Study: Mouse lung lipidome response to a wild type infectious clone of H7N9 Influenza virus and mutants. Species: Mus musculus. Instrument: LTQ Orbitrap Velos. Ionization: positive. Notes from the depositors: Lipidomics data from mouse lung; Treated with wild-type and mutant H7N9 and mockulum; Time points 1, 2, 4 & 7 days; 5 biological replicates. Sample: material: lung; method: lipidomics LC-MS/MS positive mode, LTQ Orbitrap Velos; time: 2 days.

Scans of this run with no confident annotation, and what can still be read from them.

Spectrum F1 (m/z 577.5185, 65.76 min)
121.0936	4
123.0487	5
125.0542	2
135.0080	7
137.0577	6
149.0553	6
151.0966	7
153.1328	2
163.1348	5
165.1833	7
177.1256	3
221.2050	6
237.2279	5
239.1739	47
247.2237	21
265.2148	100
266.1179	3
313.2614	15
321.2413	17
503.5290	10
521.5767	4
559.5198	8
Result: Composition C37H69O4+; not identified further. This scan alone may not settle the call.

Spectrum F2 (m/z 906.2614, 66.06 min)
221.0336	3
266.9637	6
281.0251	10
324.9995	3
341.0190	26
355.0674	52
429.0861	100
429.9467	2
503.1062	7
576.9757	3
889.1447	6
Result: Likely siloxane background ion. Estimated probability 0.95.

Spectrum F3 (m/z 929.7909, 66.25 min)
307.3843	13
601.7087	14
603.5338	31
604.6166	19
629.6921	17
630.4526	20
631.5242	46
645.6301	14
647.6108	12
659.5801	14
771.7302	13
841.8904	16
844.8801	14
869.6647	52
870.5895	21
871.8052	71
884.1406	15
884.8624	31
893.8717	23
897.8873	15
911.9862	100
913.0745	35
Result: Best ion formula, uncertain: C57H105N2O7+. Another ion of the same compound would help confirm this.

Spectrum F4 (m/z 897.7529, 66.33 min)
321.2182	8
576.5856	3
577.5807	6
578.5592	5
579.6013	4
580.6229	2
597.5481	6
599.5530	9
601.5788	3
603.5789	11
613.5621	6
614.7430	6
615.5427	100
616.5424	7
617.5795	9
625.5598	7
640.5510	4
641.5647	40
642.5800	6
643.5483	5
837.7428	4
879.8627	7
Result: Best ion formula, uncertain: C55H102NaO7+. This scan alone may not settle the call.

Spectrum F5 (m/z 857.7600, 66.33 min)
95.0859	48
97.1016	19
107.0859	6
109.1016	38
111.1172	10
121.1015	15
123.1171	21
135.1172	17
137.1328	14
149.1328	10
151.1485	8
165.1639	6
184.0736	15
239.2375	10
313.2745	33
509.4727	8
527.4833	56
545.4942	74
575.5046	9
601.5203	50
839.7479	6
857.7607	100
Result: Likely formula C55H100O6 ([M+H]+, ion C55H101O6+). Estimated probability 0.76.
Assigned peaks: m/z 95.0859 C7H11+; m/z 97.1016 C7H13+; m/z 107.0859 C8H11+; m/z 109.1016 C8H13+; m/z 111.1172 C8H15+; m/z 121.1015 C9H13+; m/z 123.1171 C9H15+; m/z 135.1172 C10H15+; m/z 137.1328 C10H17+; m/z 149.1328 C11H17+; m/z 151.1485 C11H19+; m/z 165.1639 C12H21+; m/z 184.0736 C9H12O4+•; m/z 239.2375 C16H31O+; m/z 313.2745 C19H37O3+; m/z 509.4727 C36H61O+; m/z 527.4833 C36H63O2+; m/z 545.4942 C36H65O3+; m/z 575.5046 C37H67O4+; m/z 601.5203 C39H69O4+; m/z 839.7479 C55H99O5+ (loss of H2O); m/z 857.7607 precursor

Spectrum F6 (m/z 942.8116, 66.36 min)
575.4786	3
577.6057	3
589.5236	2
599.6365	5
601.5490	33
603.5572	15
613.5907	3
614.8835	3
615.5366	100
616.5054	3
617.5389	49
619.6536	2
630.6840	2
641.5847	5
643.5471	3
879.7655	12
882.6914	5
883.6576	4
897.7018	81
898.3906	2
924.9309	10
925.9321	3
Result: Best ion formula, uncertain: C59H108NO7+. Estimated probability 0.59.
Assigned peaks: m/z 603.5572 C36H75O6+; m/z 615.5366 C40H71O4+; m/z 617.5389 C39H71NO4+•; m/z 641.5847 C43H77O3+; m/z 879.7655 C57H101NO5+•

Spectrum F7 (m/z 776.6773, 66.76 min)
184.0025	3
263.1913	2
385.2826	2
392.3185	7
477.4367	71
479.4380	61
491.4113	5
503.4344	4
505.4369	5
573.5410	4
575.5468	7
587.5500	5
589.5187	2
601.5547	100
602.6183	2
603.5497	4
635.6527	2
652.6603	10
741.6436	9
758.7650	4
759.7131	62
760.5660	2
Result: Composition C48H90NO6+; not identified further. This scan alone may not settle the call.

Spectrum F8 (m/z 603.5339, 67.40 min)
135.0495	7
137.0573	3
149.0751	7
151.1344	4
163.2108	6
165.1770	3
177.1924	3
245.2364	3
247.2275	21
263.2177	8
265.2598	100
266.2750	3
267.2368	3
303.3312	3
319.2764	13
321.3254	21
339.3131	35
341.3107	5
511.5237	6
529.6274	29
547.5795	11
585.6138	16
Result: Composition C39H71O4+; not identified further. This scan alone may not settle the call.

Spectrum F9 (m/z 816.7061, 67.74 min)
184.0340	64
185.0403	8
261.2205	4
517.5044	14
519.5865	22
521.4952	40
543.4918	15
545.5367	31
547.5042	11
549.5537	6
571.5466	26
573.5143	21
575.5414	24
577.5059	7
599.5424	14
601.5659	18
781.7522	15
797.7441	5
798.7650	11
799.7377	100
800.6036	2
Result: Best ion formula, uncertain: C51H94NO6+.

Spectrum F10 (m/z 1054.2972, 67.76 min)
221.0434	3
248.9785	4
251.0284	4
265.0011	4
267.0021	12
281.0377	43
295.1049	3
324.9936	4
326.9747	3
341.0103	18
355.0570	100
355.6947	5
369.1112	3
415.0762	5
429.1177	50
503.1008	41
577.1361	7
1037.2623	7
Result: Likely siloxane background ion. This scan alone may not settle the call. Estimated probability 0.93.

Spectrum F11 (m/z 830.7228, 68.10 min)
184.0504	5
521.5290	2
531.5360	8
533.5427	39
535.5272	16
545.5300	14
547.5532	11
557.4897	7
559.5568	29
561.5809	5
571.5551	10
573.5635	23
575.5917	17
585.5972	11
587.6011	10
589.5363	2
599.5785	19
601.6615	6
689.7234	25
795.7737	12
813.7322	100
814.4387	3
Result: Best ion formula, uncertain: C52H96NO6+.

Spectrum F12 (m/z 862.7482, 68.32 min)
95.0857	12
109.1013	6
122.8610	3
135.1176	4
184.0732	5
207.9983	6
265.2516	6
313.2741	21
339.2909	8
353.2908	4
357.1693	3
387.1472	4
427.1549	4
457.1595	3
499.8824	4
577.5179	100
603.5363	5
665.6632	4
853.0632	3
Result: Best ion formula, uncertain: C53H100NO7+.
Assigned peaks: m/z 95.0857 C7H11+; m/z 109.1013 C8H13+; m/z 135.1176 C10H15+; m/z 313.2741 C19H37O3+; m/z 339.2909 C21H39O3+; m/z 577.5179 C37H69O4+; m/z 603.5363 C39H71O4+; m/z 665.6632 C47H85O+ (loss of C6H15NO6)

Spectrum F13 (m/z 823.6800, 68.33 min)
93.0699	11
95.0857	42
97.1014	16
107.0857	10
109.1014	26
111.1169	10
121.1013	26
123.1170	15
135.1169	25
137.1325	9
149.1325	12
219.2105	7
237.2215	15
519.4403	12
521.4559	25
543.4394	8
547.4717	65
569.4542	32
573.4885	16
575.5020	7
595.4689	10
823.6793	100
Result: Best ion formula, uncertain: C51H92NaO6+.
Assigned peaks: m/z 93.0699 C7H9+; m/z 95.0857 C7H11+; m/z 97.1014 C7H13+; m/z 107.0857 C8H11+; m/z 109.1014 C8H13+; m/z 111.1169 C8H15+; m/z 121.1013 C9H13+; m/z 123.1170 C9H15+; m/z 135.1169 C10H15+; m/z 137.1325 C10H17+; m/z 149.1325 C11H17+; m/z 219.2105 C16H27+; m/z 237.2215 C16H29O+; m/z 569.4542 C35H62NaO4+; m/z 595.4689 C37H64NaO4+; m/z 823.6793 precursor

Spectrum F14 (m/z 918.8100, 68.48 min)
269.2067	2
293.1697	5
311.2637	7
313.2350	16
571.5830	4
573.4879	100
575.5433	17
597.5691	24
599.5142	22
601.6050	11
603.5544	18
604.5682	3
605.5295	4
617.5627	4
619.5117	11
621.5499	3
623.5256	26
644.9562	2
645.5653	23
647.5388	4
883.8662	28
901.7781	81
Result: Best ion formula, uncertain: C57H108NO7+. Estimated probability 0.52.
Assigned peaks: m/z 571.5830 C40H75O+; m/z 573.4879 C37H65O4+; m/z 603.5544 C36H75O6+; m/z 623.5256 C38H71O6+; m/z 645.5653 C38H77O7+

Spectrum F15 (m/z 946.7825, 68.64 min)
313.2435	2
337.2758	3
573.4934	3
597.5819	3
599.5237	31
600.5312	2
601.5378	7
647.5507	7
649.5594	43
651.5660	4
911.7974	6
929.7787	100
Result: Best ion formula, uncertain: C61H104NO6+.
